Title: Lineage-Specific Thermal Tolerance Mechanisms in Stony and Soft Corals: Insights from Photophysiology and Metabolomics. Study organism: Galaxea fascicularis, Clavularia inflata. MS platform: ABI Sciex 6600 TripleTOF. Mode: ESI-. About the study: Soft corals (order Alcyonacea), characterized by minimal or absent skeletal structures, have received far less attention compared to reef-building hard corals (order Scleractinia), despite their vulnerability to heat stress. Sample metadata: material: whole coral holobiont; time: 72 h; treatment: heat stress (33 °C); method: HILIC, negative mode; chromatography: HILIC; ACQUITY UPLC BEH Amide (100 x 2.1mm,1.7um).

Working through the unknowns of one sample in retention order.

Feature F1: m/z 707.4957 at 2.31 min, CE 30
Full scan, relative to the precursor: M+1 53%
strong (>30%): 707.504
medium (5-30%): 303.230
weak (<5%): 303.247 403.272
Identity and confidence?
Best ion formula, uncertain: C41H72O7P-. Confidence 0.51.
Peaks:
  303.230: C20H31O2-
  707.504: precursor

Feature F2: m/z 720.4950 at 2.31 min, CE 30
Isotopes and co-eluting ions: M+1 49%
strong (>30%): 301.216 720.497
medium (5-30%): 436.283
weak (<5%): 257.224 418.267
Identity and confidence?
Tentatively the lipid PE O-36:6 (C41H72NO7P, [M-H]-). Confidence 0.51.
Peaks:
  301.216: C20H29O2-
  436.283: C21H43NO6P-
  720.497: precursor

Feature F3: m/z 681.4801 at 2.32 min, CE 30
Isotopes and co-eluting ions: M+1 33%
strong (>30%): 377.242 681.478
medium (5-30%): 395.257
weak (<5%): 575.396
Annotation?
Tentatively the lipid PA O-36:4 (C39H71O7P, [M-H]-). A better scan would help confirm this. Confidence 0.55.
Peaks:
  377.242: C19H38O5P-
  395.257: C19H40O6P-
  681.478: precursor

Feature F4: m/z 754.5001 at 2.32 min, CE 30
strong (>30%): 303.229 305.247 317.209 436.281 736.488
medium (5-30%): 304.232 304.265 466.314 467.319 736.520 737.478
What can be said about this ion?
Best ion formula, uncertain: C41H73NO9P-. Class: Glycerophospholipids. Confidence 0.81.
Peaks:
  304.265: C20H34NO-
  305.247: C20H33O2-
  317.209: C20H29O3-
  436.281: C21H43NO6P-
  736.488: C41H71NO8P- loss of H2O
  737.478: C41H70O9P- loss of NH3

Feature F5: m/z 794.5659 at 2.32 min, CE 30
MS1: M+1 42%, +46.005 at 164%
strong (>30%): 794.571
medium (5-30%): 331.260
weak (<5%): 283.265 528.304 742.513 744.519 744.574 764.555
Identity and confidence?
The ion is C45H81NO8P-.

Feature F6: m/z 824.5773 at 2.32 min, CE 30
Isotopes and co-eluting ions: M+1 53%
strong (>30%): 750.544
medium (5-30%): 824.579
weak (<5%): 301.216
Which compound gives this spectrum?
Tentatively the lipid PC O-36:5 (C44H80NO7P, [M+CH3COO]-). Confidence 0.57.
Peaks:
  301.216: C20H29O2-
  824.579: precursor

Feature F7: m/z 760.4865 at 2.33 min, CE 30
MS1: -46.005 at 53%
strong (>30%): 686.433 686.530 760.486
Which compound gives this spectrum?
Best ion formula, uncertain: C41H72NNaO8P-. This ion alone may not settle the call.

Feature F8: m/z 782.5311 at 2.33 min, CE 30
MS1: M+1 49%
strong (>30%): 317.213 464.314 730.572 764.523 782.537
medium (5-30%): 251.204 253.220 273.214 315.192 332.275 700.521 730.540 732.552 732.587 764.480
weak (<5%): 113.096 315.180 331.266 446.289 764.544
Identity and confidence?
Best ion formula, uncertain: C43H77NO9P-.
Peaks:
  113.096: C7H13O-
  315.192: C13H32O6P-
  317.213: C20H29O3-
  331.266: C22H35O2-
  464.314: C23H47NO6P-
  700.521: C39H75NO7P- loss of C4H2O2
  764.523: C43H75NO8P- loss of H2O
  782.537: precursor

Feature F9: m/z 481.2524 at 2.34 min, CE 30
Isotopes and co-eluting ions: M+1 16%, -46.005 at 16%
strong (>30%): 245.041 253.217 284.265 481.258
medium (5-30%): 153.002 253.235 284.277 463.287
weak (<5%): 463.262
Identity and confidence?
Best ion formula, uncertain: C22H42O9P-. Confidence 0.78.
Peaks:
  253.217: C16H29O2-
  481.258: precursor

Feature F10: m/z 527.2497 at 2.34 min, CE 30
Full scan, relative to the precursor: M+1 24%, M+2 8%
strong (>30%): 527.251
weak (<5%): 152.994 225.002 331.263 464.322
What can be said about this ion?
Tentatively the lipid SQMG 14:0 (C23H44O11S, [M-H]-). A better scan would help confirm this. Confidence 0.56.
Peaks:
  331.263: C22H35O2-
  527.251: precursor

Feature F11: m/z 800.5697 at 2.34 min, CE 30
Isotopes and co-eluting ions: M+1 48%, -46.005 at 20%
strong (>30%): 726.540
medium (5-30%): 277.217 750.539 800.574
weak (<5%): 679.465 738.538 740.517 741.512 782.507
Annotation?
Best ion formula, uncertain: C44H81NO9P-. What was isolated is the M+2 isotope of that ion. Confidence 0.83.

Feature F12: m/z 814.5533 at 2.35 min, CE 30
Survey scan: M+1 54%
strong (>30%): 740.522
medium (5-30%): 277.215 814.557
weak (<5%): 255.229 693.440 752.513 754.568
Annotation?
Likely formula C42H78NO8P ([M+CH3COO]-, ion C44H81NO10P-). Class: Glycerophospholipids. Confidence 0.76.
Peaks:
  277.215: C18H29O2-
  740.522: C41H75NO8P- loss of C3H6O2
  814.557: precursor

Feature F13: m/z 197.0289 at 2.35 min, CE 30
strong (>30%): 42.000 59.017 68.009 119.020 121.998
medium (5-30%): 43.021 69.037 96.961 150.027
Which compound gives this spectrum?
Best ion formula, uncertain: C6H5N4O4-. A better scan would help confirm this. Some main peaks are unassigned, so the spectrum may be mixed.

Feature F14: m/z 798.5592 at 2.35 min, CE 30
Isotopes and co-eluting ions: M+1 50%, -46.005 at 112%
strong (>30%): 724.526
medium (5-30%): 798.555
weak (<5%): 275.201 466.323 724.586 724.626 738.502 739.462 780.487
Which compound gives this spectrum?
Best ion formula, uncertain: C42H82NNaO9P-. This ion alone may not settle the call. Confidence 0.88.

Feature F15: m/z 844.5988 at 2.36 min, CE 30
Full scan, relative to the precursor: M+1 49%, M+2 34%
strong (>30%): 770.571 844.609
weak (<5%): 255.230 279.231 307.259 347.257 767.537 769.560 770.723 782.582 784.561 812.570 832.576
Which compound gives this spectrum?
Likely formula C44H84NO8P ([M+CH3COO]-, ion C46H87NO10P-). Class: Glycerophospholipids. A better scan would help confirm this. Confidence 0.85.

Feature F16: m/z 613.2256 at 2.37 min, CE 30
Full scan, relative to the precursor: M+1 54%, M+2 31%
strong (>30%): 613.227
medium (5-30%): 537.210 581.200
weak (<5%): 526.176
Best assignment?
Best ion formula, uncertain: C32H37O12-. Confidence 0.57.
Peaks:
  537.210: C30H33O9- loss of C2H4O3
  581.200: C31H33O11- loss of CH4O
  613.227: precursor
